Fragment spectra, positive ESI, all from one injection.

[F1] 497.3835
m/z 181.050(119) C9H9O4+|199.060(94) C9H11O5+|255.123(1000) C13H19O5+|367.248(86) C21H35O5+
Interpretation: Tentative composition C29H53O6+. This scan alone may not settle the call. Estimated probability 0.68. Eluted at 15.2 min.

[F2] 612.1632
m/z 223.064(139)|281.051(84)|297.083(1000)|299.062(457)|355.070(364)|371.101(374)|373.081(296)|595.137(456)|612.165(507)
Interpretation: Likely siloxane background ion. Estimated probability 0.95. Eluted at 15.6 min.

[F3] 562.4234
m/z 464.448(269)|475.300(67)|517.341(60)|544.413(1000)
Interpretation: Formula candidates: C30H61NO6P+ (51% of fragment height); C32H56N3O5+ (40% of fragment height). If right, neutral C30H60NO6P, [M+H]+. Under C30H61NO6P+: fragments: 544.413 C30H59NO5P+, 464.448 C30H58NO2+. Eluted at 15.6 min.

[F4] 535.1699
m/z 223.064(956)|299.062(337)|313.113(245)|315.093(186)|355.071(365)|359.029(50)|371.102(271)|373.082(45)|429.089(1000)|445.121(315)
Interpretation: Likely siloxane background ion. Estimated probability 0.95. Eluted at 15.4 min.

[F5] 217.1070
m/z 89.060(95) C4H9O2+|111.045(249) C6H7O2+|129.055(116) C6H9O3+ (loss of C4H8O2)|155.070(427) C8H11O3+ (loss of C2H6O2)|173.081(896) C8H13O4+ (loss of C2H4O)|199.097(140) C10H15O4+ (loss of H2O)|217.107(1000) precursor
Interpretation: Tentative composition C10H17O5+. This scan alone may not settle the call. Estimated probability 0.81. Eluted at 15.7 min.
Chance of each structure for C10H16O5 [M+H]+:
- Lactone G (AA-DEG), O=C1CCCCC(=O)OCCOCCO1 (0.45)
- not listed (0.55)

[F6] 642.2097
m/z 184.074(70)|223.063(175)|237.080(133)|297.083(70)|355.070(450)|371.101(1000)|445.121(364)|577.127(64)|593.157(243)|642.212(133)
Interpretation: Likely siloxane background ion. Estimated probability 0.95. Eluted at 15.1 min.

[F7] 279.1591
m/z 57.071(172) C4H9+|71.062(230)|149.023(1000) C8H5O3+
Interpretation: Ion C16H23O4+, likely [M+H]+ of C16H22O4; structure open. This scan alone may not settle the call. Estimated probability 0.75. Eluted at 15.4 min.
Chance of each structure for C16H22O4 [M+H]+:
- Dibutyl phthalate, CCCCOC(=O)c1ccccc1C(=O)OCCCC (0.30)
- Diisobutyl phthalate, CC(C)COC(=O)c1ccccc1C(=O)OCC(C)C (0.10)
- not listed (0.60)

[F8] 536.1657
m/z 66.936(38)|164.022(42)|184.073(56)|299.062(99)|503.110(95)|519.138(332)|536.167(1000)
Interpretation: Likely siloxane background ion. This scan alone may not settle the call. Estimated probability 0.86. Eluted at 15.3 min.

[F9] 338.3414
m/z 66.916(13)|74.097(19) C4H12N+|110.911(14)|170.155(18) C10H20NO+|273.798(18)|303.305(28) C22H39+ (loss of H2O + NH3)|321.316(130) C22H41O+ (loss of NH3)|338.342(1000) precursor
Interpretation: Tentatively the lipid FA 22:1 amide (C22H43NO, [M+H]+). This scan alone may not settle the call. Estimated probability 0.55. Eluted at 15.5 min.

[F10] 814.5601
m/z 184.073(650)|778.539(63) C44H77NO8P+ (loss of 2 H2O)|780.554(274)|796.549(643) C44H79NO9P+ (loss of H2O)|814.559(1000) precursor
Interpretation: Tentative composition C44H81NO10P+. Class: Glycerophospholipids. Estimated probability 0.83. Eluted at 15.7 min.

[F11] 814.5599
m/z 184.074(833)|737.522(36)|778.541(67) C44H77NO8P+ (loss of 2 H2O)|780.554(339)|796.549(774) C44H79NO9P+ (loss of H2O)|814.560(1000) precursor
Interpretation: Tentative composition C44H81NO10P+. Estimated probability 0.83. Eluted at 15.3 min.

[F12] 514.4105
m/z 181.050(121) C9H9O4+|199.060(586) C9H11O5+|255.123(640) C13H19O5+|311.185(584)|367.248(358)|385.259(49) C21H37O6+|423.311(321)|497.384(1000) C29H53O6+ (loss of NH3)
Interpretation: Ion C29H56NO6+, likely [M+NH4]+ of C29H52O6; structure open. Estimated probability 0.78. Eluted at 15.3 min.

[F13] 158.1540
m/z 57.071(20) C4H9+|62.918(9)|71.050(9) C4H7O+ (loss of C5H13N)|102.092(204) C5H12NO+ (loss of C4H8)|158.154(1000) precursor
Interpretation: Tentative composition C9H20NO+. Estimated probability 0.57. Eluted at 15.4 min.

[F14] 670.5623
m/z 88.900(40)|165.057(42)|173.218(49)|180.035(42)|184.074(179)|355.284(461) C21H39O4+|635.527(1000) C39H71O6+ (loss of H2O + NH3)|653.543(64)|670.557(320) precursor
Interpretation: Tentative composition C39H76NO7+. Estimated probability 0.65. Eluted at 15.4 min.

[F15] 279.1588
m/z 57.071(200) C4H9+|71.152(42)|71.155(242)|149.024(1000) C8H5O3+
Interpretation: Ion C16H23O4+, likely [M+H]+ of C16H22O4; structure open. Class: Benzene and substituted derivatives. Estimated probability 1.00. Eluted at 15.6 min.
Chance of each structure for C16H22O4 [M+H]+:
- Dibutyl phthalate, CCCCOC(=O)c1ccccc1C(=O)OCCCC (0.30)
- Diisobutyl phthalate, CC(C)COC(=O)c1ccccc1C(=O)OCC(C)C (0.07)
- not listed (0.63)

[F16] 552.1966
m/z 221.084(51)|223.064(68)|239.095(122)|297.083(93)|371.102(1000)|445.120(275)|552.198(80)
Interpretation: Likely siloxane background ion. This scan alone may not settle the call. Estimated probability 0.90. Eluted at 15.6 min.

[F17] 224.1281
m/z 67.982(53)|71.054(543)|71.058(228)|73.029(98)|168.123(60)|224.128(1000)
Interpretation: Tentative composition C12H18NO3+. This scan alone may not settle the call. Eluted at 15.3 min.

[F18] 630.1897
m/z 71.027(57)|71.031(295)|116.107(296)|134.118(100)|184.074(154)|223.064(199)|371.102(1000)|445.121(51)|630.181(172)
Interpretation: Likely siloxane background ion. This scan alone may not settle the call. Estimated probability 0.85. Eluted at 15.3 min.

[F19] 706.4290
m/z 71.039(22)|71.043(89)|184.074(469)|670.406(57) C35H61NO9P+ (loss of 2 H2O)|672.423(219)|688.419(515) C35H63NO10P+ (loss of H2O)|706.428(1000) precursor
Interpretation: Tentative composition C35H65NO11P+. Eluted at 15.6 min.

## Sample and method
Instrument: Q Exactive
This injection: material: lipid standard mix; run type: standard
Title: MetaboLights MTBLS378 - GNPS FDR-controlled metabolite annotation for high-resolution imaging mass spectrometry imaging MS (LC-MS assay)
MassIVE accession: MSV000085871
